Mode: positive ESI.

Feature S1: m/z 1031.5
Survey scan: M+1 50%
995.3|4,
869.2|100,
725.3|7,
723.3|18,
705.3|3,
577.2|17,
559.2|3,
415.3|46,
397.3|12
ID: Best ion formula, uncertain: C51H83O21+. This scan alone may not settle the call. Observed at 24.4 min. Energy setting: 35.

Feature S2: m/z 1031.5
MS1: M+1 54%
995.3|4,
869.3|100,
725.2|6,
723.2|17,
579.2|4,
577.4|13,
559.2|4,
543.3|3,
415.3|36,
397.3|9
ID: Best ion formula, uncertain: C51H83O21+. This scan alone may not settle the call. Observed at 24.4 min. Energy setting: 35.

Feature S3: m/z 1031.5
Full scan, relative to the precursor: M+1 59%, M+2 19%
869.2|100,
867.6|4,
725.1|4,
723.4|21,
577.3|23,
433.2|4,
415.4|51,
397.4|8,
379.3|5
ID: Best ion formula, uncertain: C51H83O21+. This scan alone may not settle the call. Observed at 24.4 min. Energy setting: 35.

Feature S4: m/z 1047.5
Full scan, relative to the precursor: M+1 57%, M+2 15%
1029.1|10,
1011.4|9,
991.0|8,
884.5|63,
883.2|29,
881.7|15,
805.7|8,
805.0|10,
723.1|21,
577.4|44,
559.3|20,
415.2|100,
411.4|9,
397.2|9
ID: Tentatively Zingiberen newsaponin, CC1CCC2(OC1)OC1CC3C4CC=C5CC(OC6OC(CO)C(OC7OC(CO)C(O)C(OC8OC(CO)C(O)C(O)C8O)C7O)C(O)C6OC6OC(C)C(O)C(O)C6O)CCC5(C)C4CCC3(C)C1C2C or a related isomer (C51H82O22, [M+H]+). Observed at 24.5 min. Energy setting: 35.

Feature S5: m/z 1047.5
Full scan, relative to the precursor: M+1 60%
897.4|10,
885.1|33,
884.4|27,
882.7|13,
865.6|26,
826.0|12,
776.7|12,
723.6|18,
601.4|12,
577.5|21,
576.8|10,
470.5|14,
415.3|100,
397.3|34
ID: Best ion formula, uncertain: C51H83O22+. Observed at 24.5 min. Energy setting: 35.

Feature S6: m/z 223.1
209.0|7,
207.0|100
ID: Likely siloxane background ion. This scan alone may not settle the call. Estimated probability 0.93. Observed at 27.1 min. Energy setting: 35.

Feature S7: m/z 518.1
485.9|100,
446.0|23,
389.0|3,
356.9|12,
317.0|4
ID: Likely inorganic or metal-containing ion. Estimated probability 0.65. Observed at 27.1 min. Energy setting: 35.

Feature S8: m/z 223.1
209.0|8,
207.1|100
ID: Likely siloxane background ion. This scan alone may not settle the call. Estimated probability 0.93. Observed at 27.2 min. Energy setting: 35.

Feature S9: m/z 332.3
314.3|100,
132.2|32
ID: Best ion formula, uncertain: C18H38NO4+. This scan alone may not settle the call. Observed at 30.8 min. Energy setting: 35.

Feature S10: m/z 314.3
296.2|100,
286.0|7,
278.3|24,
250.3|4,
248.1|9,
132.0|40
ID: Best ion formula, uncertain: C18H36NO3+. This scan alone may not settle the call. Observed at 32.8 min. Energy setting: 35.

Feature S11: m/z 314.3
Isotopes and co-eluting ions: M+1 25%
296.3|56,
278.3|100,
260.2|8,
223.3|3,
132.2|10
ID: Best ion formula, uncertain: C18H36NO3+. This scan alone may not settle the call. Observed at 33.1 min. Energy setting: 35.

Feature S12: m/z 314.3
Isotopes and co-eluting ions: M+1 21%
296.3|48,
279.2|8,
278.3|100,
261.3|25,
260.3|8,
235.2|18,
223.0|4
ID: Best ion formula, uncertain: C18H36NO3+. This scan alone may not settle the call. Observed at 33.1 min. Energy setting: 35.

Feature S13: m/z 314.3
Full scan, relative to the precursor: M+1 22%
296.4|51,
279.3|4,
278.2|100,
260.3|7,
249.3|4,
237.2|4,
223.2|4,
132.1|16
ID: Best ion formula, uncertain: C18H36NO3+. This scan alone may not settle the call. Estimated probability 0.80. Observed at 33.2 min. Energy setting: 35.
Structure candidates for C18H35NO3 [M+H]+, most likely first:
  Prosopinine, CCC(=O)CCCCCCCCCC1CCC(O)C(CO)N1, p=22%
  CC1NC(CCCCCCCCCCCC(=O)O)CCC1O, p=8%
  other, p=70%

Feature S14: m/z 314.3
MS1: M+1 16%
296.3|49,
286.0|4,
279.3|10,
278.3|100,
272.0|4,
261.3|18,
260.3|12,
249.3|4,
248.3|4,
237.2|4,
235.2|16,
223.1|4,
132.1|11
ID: Best ion formula, uncertain: C18H36NO3+. This scan alone may not settle the call. Observed at 33.2 min. Energy setting: 35.

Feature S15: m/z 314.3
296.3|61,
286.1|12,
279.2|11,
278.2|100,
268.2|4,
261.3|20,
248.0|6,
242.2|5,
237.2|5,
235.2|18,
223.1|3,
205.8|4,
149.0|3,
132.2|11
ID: Best ion formula, uncertain: C18H36NO3+. This scan alone may not settle the call. Observed at 33.2 min. Energy setting: 35.

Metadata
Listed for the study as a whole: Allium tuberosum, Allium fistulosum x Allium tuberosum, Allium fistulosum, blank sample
Instrument: LTQ-FT (Thermo Fisher Scientific)
This injection: tissue: leaf; organism: Allium fistulosum; cultivar: Nissatonegi
Study: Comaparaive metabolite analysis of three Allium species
